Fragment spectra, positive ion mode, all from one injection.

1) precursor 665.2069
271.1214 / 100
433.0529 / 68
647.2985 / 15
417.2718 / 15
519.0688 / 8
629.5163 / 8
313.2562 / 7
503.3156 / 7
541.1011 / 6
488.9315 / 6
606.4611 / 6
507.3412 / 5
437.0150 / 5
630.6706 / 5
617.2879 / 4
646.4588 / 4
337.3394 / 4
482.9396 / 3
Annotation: Best ion formula, uncertain: C31H37O16+. This scan alone may not settle the call. Some main peaks are unassigned, so the spectrum may be mixed. Eluted at 2987 s. Collision energy 35.

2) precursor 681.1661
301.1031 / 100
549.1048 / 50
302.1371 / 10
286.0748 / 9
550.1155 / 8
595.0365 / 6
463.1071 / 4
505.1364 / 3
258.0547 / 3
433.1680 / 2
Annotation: Ion formula C30H33O18+; adduct and structure open. This scan alone may not settle the call. Eluted at 2993 s. Collision energy 35.

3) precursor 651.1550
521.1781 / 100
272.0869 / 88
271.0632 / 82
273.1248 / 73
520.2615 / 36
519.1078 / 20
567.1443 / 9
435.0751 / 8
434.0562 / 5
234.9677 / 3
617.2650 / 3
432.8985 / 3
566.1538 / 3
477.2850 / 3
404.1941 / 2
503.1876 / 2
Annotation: Ion formula C29H31O17+; adduct and structure open. This scan alone may not settle the call. Some main peaks are unassigned, so the spectrum may be mixed. Eluted at 3000 s. Collision energy 35.

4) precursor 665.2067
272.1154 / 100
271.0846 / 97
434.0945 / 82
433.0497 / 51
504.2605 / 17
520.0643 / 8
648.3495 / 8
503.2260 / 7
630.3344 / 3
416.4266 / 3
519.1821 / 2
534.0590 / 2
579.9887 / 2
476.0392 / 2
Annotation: Best ion formula, uncertain: C31H37O16+. This scan alone may not settle the call. Some main peaks are unassigned, so the spectrum may be mixed. Eluted at 2990 s. Collision energy 35.

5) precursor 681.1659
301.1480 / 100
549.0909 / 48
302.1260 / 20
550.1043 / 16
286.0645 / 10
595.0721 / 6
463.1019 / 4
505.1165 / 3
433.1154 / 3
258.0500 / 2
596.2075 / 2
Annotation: Ion formula C30H33O18+; adduct and structure open. This scan alone may not settle the call. Eluted at 2990 s. Collision energy 35.

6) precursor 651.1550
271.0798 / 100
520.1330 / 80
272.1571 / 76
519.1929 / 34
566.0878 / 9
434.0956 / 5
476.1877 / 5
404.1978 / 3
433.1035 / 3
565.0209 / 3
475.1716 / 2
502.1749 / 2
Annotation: Ion formula C29H31O17+; adduct and structure open. This scan alone may not settle the call. Eluted at 2988 s. Collision energy 35.

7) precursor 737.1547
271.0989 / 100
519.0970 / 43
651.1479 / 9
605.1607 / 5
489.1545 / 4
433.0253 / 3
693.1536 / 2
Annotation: Best ion formula, uncertain: C32H33O20+. This scan alone may not settle the call. Eluted at 3000 s. Collision energy 35.

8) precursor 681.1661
301.0707 / 100 C16H13O6+
549.1124 / 49
286.1493 / 9
595.1723 / 5
463.1262 / 5
505.0782 / 3
433.1235 / 2
Annotation: C30H33O18+; most likely C30H32O18 as [M+H]+. No structure assigned. This scan alone may not settle the call. Confidence 0.74. Eluted at 2993 s. Collision energy 35.

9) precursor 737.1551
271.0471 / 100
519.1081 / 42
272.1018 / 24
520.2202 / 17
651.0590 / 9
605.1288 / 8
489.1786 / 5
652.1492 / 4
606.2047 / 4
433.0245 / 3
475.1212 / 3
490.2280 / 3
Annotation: Best ion formula, uncertain: C32H33O20+. This scan alone may not settle the call. Eluted at 3002 s. Collision energy 35.

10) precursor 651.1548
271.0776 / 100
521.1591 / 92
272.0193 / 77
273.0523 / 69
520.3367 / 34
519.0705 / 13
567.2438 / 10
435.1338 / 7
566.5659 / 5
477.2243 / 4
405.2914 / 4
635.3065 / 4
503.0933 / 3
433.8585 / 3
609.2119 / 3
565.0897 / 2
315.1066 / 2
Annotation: Ion formula C29H31O17+; adduct and structure open. This scan alone may not settle the call. Some main peaks are unassigned, so the spectrum may be mixed. Eluted at 3001 s. Collision energy 35.

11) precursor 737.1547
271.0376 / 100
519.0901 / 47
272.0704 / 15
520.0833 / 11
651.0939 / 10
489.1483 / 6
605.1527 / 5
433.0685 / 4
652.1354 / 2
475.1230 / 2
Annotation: Best ion formula, uncertain: C32H33O20+. This scan alone may not settle the call. Eluted at 3001 s. Collision energy 35.

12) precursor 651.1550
271.0295 / 100 C7H11O11+
519.1260 / 67
433.0412 / 5 C19H13O12+
565.0665 / 5
475.2319 / 3
Annotation: C29H31O17+; most likely C29H30O17 as [M+H]+. No structure assigned. This scan alone may not settle the call. Confidence 0.77. Eluted at 2984 s. Collision energy 35.

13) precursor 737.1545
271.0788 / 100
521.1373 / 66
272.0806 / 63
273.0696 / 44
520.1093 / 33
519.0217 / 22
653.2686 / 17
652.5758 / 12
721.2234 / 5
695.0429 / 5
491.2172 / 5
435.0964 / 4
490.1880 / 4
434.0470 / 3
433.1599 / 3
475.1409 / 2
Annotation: Best ion formula, uncertain: C32H33O20+. This scan alone may not settle the call. Eluted at 2982 s. Collision energy 35.

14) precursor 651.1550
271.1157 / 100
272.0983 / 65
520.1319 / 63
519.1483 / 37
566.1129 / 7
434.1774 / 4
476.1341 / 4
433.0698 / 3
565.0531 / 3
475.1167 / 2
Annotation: Ion formula C29H31O17+; adduct and structure open. This scan alone may not settle the call. Eluted at 2984 s. Collision energy 35.

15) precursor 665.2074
271.0590 / 100 C15H11O5+
433.0680 / 61
503.1782 / 6 C22H31O13+
519.1401 / 2
Annotation: Best ion formula, uncertain: C31H37O16+. Confidence 0.65. Eluted at 2988 s. Collision energy 35.

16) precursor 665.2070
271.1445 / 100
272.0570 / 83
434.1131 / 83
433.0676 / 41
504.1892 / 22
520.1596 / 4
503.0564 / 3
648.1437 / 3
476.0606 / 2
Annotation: Best ion formula, uncertain: C31H37O16+. This scan alone may not settle the call. Some main peaks are unassigned, so the spectrum may be mixed. Eluted at 2994 s. Collision energy 35.

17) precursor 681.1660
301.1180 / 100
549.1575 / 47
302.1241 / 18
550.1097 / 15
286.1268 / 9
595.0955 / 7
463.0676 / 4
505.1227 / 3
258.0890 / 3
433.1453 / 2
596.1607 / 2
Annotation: Ion formula C30H33O18+; adduct and structure open. This scan alone may not settle the call. Some main peaks are unassigned, so the spectrum may be mixed. Eluted at 2991 s. Collision energy 35.

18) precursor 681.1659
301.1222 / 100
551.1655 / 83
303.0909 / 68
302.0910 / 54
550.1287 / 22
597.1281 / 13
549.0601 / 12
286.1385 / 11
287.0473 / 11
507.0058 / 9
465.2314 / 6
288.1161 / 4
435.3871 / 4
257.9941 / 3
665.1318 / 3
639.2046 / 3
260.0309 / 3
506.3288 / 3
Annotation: Ion formula C30H33O18+; adduct and structure open. This scan alone may not settle the call. Eluted at 2996 s. Collision energy 35.

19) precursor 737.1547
271.0602 / 100 C15H11O5+
519.0462 / 49 C15H19O20+
651.0909 / 9
489.1890 / 5
433.0981 / 3
Annotation: Best ion formula, uncertain: C32H33O20+. This scan alone may not settle the call. Confidence 0.75. Eluted at 2999 s. Collision energy 35.

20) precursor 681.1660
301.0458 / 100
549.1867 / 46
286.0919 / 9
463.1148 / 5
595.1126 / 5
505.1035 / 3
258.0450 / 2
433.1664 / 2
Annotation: Ion formula C30H33O18+; adduct and structure open. This scan alone may not settle the call. Some main peaks are unassigned, so the spectrum may be mixed. Eluted at 2991 s. Collision energy 35.

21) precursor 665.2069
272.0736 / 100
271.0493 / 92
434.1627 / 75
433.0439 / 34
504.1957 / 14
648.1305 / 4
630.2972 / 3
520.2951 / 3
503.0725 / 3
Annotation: Best ion formula, uncertain: C31H37O16+. This scan alone may not settle the call. Eluted at 2992 s. Collision energy 35.

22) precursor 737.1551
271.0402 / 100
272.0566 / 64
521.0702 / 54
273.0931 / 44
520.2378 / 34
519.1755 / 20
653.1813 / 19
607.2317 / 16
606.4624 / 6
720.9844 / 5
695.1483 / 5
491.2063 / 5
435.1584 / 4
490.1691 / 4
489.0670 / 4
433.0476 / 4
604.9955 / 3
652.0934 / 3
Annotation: Best ion formula, uncertain: C32H33O20+. This scan alone may not settle the call. Some main peaks are unassigned, so the spectrum may be mixed. Eluted at 3003 s. Collision energy 35.

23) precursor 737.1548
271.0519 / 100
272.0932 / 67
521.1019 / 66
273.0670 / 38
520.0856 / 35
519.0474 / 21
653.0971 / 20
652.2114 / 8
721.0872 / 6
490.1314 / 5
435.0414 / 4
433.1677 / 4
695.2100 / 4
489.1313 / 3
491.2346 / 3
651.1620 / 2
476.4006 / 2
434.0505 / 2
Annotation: Best ion formula, uncertain: C32H33O20+. This scan alone may not settle the call. Eluted at 2980 s. Collision energy 35.

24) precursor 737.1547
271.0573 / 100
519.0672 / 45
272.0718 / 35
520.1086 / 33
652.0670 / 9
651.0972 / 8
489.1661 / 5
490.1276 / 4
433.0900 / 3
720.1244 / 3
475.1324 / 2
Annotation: Best ion formula, uncertain: C32H33O20+. This scan alone may not settle the call. Some main peaks are unassigned, so the spectrum may be mixed. Eluted at 2999 s. Collision energy 35.

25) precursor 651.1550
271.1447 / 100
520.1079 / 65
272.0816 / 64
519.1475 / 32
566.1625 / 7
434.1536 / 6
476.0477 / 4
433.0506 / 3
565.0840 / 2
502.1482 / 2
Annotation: Ion formula C29H31O17+; adduct and structure open. This scan alone may not settle the call. Eluted at 2986 s. Collision energy 35.

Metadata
Listed for the study as a whole: Petroselinum crispum, blank sample
Acquired on: LTQ-FT (Thermo Fisher Scientific)
This injection: treatment: greenhouse grown; tissue: shoot; organism: Petroselinum crispum
Project: LC-MS analysis of parsley
